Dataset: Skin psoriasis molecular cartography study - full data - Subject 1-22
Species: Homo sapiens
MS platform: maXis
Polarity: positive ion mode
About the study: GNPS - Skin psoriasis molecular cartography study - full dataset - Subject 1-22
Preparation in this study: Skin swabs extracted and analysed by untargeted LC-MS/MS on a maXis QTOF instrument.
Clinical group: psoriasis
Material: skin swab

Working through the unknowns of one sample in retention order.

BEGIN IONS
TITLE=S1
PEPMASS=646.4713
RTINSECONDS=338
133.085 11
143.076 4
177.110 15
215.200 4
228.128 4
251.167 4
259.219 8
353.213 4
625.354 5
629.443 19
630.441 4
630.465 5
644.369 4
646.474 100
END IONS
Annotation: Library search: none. No formula scored well. Losses from the precursor: NH3 to 629.443.

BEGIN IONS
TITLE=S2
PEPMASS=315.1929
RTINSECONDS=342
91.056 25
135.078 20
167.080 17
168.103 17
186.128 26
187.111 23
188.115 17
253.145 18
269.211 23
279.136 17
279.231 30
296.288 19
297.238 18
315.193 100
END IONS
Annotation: Tentative composition C20H27O3+. A better scan would help confirm this. Much of the strong signal is not assigned to this ion.

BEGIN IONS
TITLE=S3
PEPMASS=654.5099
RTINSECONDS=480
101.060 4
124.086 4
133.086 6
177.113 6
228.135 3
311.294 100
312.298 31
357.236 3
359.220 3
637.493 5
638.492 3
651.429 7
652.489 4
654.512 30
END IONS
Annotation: [M+NH4]+ of C34H68O10; a weak lead is CCCCCCCCCCCCCCCCCC(=O)OCCOCCOCCOCCOCCOCCOCCOCCO or something close to it. Class: Fatty Acyls. Estimated probability 0.68.
Chance of each structure for C34H68O10 [M+NH4]+: CCCCCCCCCCCCCCCCCC(=O)OCCOCCOCCOCCOCCOCCOCCOCCO: 68% | something else: 32%
Fragment ions: 101.060 C5H9O2+ | 311.294 C20H39O2+ | 654.512 C34H72NO10+ precursor
